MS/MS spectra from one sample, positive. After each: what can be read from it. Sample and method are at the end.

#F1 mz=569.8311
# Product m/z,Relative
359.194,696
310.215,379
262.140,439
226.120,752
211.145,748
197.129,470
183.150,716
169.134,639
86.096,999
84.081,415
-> By mass alone: 169.134 C9H17N2O+, 86.096 C5H12N+, 84.081 C5H10N+. Commonly read as 86.096 (leucine or isoleucine immonium), 84.081 (lysine or pipecolate immonium), though other structures fit. Formula: undetermined. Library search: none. RT = 248 s

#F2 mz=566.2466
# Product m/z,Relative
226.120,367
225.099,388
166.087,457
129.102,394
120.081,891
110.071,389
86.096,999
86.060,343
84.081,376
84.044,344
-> By mass alone: 166.087 C9H12NO2+, 129.102 C6H13N2O+, 120.081 C8H10N+, 110.071 C5H8N3+, 86.096 C5H12N+, 86.060 C4H8NO+, 84.081 C5H10N+, 84.044 C4H6NO+. Commonly read as 120.081 (phenylalanine immonium), 110.071 (histidine immonium), 86.096 (leucine or isoleucine immonium), though other structures fit. Formula candidates: C25H36N5O10+ (score 0.10, explains 97%). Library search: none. RT = 211 s

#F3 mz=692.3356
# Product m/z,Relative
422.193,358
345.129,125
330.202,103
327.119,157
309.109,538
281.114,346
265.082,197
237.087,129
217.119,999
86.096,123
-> By mass alone: 86.096 C5H12N+. Formula: undetermined. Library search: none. RT = 178 s

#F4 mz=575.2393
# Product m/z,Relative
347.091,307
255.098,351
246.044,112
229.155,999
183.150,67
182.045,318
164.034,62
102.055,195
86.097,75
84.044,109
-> By mass alone: 102.055 C4H8NO2+, 86.097 C5H12N+, 84.044 C4H6NO+. Formula candidates: C32H35N2O8+ (score 0.20, explains 92%). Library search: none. RT = 213 s

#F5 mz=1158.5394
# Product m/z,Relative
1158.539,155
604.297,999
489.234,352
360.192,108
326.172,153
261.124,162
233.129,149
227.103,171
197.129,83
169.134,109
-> By mass alone: 169.134 C9H17N2O+. Formula: undetermined. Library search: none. RT = 194 s

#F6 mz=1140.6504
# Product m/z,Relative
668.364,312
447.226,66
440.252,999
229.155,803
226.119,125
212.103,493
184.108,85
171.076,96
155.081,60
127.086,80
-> By mass alone: 171.076 C7H11N2O3+, 127.086 C6H11N2O+. Formula: undetermined. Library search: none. RT = 252 s

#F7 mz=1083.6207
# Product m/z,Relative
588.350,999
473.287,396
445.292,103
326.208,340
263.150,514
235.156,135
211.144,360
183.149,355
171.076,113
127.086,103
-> By mass alone: 171.076 C7H11N2O3+, 127.086 C6H11N2O+. Formula: undetermined. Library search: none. RT = 254 s

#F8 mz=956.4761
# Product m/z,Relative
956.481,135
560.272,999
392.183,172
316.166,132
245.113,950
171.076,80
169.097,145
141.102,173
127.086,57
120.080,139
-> By mass alone: 171.076 C7H11N2O3+, 120.080 C8H10N+. Formula: undetermined. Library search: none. RT = 214 s

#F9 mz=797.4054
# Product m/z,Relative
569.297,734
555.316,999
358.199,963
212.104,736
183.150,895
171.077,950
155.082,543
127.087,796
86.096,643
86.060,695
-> By mass alone: 171.077 C7H11N2O3+, 155.082 C7H11N2O2+, 127.087 C6H11N2O+, 86.096 C5H12N+, 86.060 C4H8NO+. Commonly read as 86.096 (leucine or isoleucine immonium), though other structures fit. Formula: undetermined. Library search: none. RT = 242 s

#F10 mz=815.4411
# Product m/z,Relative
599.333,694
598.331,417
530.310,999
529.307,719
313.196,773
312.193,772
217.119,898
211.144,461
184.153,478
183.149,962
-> Formula: undetermined. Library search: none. RT = 216 s

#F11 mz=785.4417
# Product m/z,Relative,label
455.288,91,
427.257,130,C21H31N8O2+
356.219,254,
332.147,999,C14H18N7O3+
331.162,221,
314.137,84,C14H16N7O2+
243.135,560,
215.140,212,C10H19N2O3+
213.088,121,
86.096,208,C5H12N+
-> Likely formula C35H60N8O12 ([M+H]+, ion C35H61N8O12+). This scan alone may not settle the call. (p = 0.87). RT = 245 s

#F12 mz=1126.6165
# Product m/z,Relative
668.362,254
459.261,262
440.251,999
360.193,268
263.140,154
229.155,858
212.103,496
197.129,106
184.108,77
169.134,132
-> By mass alone: 169.134 C9H17N2O+. Formula: undetermined. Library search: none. RT = 251 s

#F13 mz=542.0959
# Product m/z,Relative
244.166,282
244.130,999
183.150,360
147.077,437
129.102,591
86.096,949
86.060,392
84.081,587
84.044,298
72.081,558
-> By mass alone: 147.077 C5H11N2O3+, 129.102 C6H13N2O+, 86.096 C5H12N+, 86.060 C4H8NO+, 84.081 C5H10N+, 84.044 C4H6NO+, 72.081 C4H10N+. Commonly read as 86.096 (leucine or isoleucine immonium), 84.081 (lysine or pipecolate immonium), 84.044 (glutamate or glutamine fragment), though other structures fit. Formula: undetermined. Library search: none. RT = 206 s

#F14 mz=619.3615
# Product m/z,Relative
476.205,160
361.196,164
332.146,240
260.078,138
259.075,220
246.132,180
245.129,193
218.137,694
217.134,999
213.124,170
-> Formula: undetermined. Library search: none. RT = 256 s

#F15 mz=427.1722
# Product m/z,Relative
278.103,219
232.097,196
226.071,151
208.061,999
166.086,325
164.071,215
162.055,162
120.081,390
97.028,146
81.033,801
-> Formula candidates: C19H27N2O9+ (score 0.69, explains 100%). Top candidate: [M+H]+ of C19H26N2O9. Under C19H27N2O9+: fragment formulas: 278.103 C14H16NO5+, 232.097 C13H14NO3+, 226.071 C10H12NO5+, 208.061 C10H10NO4+, 166.086 C9H12NO2+, 164.071 C9H10NO2+, 162.055 C9H8NO2+, 120.081 C8H10N+, 97.028 C5H5O2+, 81.033 C5H5O+. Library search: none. RT = 179 s

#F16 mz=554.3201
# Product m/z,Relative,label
310.214,144,C16H28N3O3+
245.113,999,C10H17N2O5+
211.144,309,C11H19N2O2+
183.149,336,C10H19N2O+
169.133,130,C9H17N2O+
129.102,169,C6H13N2O+
86.096,375,C5H12N+
86.060,131,C4H8NO+
84.081,154,C5H10N+
72.081,368,C4H10N+
-> Likely formula C26H43N5O8 ([M+H]+, ion C26H44N5O8+). This scan alone may not settle the call. (p = 0.89). RT = 210 s

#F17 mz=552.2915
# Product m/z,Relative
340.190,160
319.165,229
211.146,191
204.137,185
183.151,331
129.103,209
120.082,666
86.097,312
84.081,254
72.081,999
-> By mass alone: 86.097 C5H12N+, 84.081 C5H10N+, 72.081 C4H10N+. Commonly read as 86.097 (leucine or isoleucine immonium), 84.081 (lysine or pipecolate immonium), though other structures fit. Formula: undetermined. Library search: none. RT = 247 s

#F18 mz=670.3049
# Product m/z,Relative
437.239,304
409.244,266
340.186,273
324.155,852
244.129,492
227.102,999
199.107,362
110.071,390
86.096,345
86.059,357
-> Formula: undetermined. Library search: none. RT = 177 s

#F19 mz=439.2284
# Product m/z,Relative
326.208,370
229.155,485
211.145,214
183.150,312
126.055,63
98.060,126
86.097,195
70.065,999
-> By mass alone: 126.055 C6H8NO2+, 98.060 C5H8NO+, 86.097 C5H12N+, 70.065 C4H8N+. Commonly read as 86.097 (leucine or isoleucine immonium), 70.065 (proline immonium), though other structures fit. Formula: undetermined. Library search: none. RT = 252 s

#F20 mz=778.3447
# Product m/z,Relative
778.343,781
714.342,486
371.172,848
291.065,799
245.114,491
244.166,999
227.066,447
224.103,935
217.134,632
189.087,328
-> Formula: undetermined. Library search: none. RT = 225 s

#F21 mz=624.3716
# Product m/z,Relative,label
495.117,499,
477.106,288,
375.065,294,
351.202,417,
348.065,611,
230.158,759,
229.155,999,C11H21N2O3+
199.071,323,C8H11N2O4+
179.048,479,C13H7O+
162.022,303,
-> Likely formula C29H49N7O8 ([M+H]+, ion C29H50N7O8+). This scan alone may not settle the call. (p = 0.79). RT = 186 s

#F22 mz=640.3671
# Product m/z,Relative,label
331.161,999,C13H23N4O6+
282.146,110,
226.119,454,C10H16N3O3+
211.144,157,C11H19N2O2+
183.149,210,C10H19N2O+
157.097,202,C7H13N2O2+
129.102,122,C6H13N2O+
115.087,102,C5H11N2O+
86.096,112,C5H12N+
86.060,107,C4H8NO+
-> Tentative composition C29H50N7O9+. This spectrum alone may not be enough to confirm it. (p = 0.58). RT = 189 s

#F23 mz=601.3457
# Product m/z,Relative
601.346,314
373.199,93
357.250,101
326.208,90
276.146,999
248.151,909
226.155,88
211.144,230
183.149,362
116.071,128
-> By mass alone: 116.071 C5H10NO2+. Formula: undetermined. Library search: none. RT = 252 s

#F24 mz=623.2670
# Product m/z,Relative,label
437.204,130,C20H29N4O7+
341.081,201,C22H13O4+
277.083,67,
267.098,72,
263.070,69,C17H11O3+
249.088,126,
229.155,999,C11H21N2O3+
185.092,71,C8H13N2O3+
182.045,152,C8H8NO4+
120.081,95,C8H10N+
-> Likely formula C27H38N6O11 ([M+H]+, ion C27H39N6O11+). Class: Polypeptides. This scan alone may not settle the call. (p = 0.86). RT = 181 s

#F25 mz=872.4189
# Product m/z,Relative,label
628.330,139,
415.221,999,
284.126,296,C13H14N7O+
268.131,117,C13H14N7+
226.119,112,C10H16N3O3+
186.124,123,C8H16N3O2+
171.077,201,C7H11N2O3+
155.082,246,C7H11N2O2+
129.102,147,C6H13N2O+
127.087,163,C6H11N2O+
-> Tentative composition C40H58N9O13+. This ion alone may not settle the call. (p = 0.55). RT = 206 s

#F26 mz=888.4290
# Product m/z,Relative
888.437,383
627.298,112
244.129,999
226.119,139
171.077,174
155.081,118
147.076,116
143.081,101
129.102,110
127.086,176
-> Tentative composition C40H59N10O13+. What was isolated is the M+1 isotope of that ion. (p = 0.64). RT = 191 s

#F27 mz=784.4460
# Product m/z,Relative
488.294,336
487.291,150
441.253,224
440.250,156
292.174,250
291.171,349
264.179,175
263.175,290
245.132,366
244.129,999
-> Formula: undetermined. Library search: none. RT = 225 s

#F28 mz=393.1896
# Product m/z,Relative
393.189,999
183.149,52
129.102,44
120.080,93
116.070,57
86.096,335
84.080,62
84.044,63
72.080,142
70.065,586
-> By mass alone: 129.102 C6H13N2O+, 120.080 C8H10N+, 116.070 C5H10NO2+, 86.096 C5H12N+, 84.080 C5H10N+, 84.044 C4H6NO+, 72.080 C4H10N+, 70.065 C4H8N+. Commonly read as 120.080 (phenylalanine immonium), 86.096 (leucine or isoleucine immonium), 70.065 (proline immonium), though other structures fit. Formula: undetermined. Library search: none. RT = 242 s

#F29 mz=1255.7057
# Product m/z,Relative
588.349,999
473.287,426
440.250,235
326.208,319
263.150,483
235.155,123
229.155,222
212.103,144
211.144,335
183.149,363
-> Formula: undetermined. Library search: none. RT = 252 s

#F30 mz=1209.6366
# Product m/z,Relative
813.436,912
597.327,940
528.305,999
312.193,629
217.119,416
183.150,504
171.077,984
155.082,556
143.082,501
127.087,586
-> By mass alone: 171.077 C7H11N2O3+, 155.082 C7H11N2O2+, 143.082 C6H11N2O2+, 127.087 C6H11N2O+. Formula: undetermined. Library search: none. RT = 216 s

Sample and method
Source: Escherichia coli
Instrument: Orbitrap ID-X
Preparation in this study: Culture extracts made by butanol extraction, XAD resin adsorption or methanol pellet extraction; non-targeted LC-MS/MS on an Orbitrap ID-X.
Study design: Lasso peptide biosynthetic gene clusters were expressed in heterologous hosts (Burkholderia, Escherichia coli, Streptomyces coelicolor). Cultures were grown in different media and extracted with several methods, with empty-vector strains as controls.
Extract: XAD resin
Medium: M20
Method: Orbitrap ID-X LC-MS/MS
Study: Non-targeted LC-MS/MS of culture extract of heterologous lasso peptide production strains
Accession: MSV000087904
